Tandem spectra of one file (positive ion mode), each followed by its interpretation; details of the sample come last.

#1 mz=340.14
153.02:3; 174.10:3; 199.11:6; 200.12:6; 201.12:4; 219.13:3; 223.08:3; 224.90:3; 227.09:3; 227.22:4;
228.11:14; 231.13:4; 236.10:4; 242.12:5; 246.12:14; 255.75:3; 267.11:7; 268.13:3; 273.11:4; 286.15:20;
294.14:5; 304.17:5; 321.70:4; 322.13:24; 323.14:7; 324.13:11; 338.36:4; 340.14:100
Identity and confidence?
Likely formula C16H22ClN3O3 ([M+H]+, ion C16H23ClN3O3+). Class: Benzimidazoles. Eluted at 2.9 min.
Possible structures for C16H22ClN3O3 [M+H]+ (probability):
  Cn1c(CCCC(=O)O)nc2cc(N(CCO)CCCl)ccc21, p=0.39
  Cn1c(CCCC(=O)O)nc2ccc(N(CCO)CCCl)cc21, p=0.12
  Cn1c(CCCC(=O)O)nc2cc(NCC(O)CCCl)ccc21, p=0.08
  something else, p=0.41

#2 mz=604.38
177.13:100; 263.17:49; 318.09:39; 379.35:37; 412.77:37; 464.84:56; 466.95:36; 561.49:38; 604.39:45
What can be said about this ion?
Ion formula probably C34H54NO8+. Eluted at 7.7 min.

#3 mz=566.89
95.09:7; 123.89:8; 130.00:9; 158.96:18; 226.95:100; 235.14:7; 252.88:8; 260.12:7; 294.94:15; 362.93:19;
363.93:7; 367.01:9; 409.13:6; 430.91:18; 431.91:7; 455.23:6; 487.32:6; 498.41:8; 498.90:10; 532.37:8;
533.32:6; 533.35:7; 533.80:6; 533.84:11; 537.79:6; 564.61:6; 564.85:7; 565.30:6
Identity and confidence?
Reads as inorganic or metal-containing ion. This scan alone may not settle the call. Eluted at 10.5 min.

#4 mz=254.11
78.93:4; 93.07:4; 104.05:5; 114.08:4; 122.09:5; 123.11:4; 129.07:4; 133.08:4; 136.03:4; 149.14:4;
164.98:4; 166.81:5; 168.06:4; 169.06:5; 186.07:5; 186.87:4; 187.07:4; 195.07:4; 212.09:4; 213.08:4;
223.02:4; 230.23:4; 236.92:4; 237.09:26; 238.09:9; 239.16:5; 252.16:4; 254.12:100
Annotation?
Tentatively Triamterene, Nc1nc(N)c2nc(-c3ccccc3)c(N)nc2n1 (C12H11N7, [M+H]+). Eluted at 2.9 min.

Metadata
Instrument: maXis
Preparation in this study: Compounds in DMSO at 10 mM, pooled from plate wells, analysed by LC-MS/MS on a maXis qTOF.
Run type: standard
Extract: DMSO
Material: pooled drug library compounds in DMSO
Data set: FDA(Selleckchemicals) NIHcollectionIandII
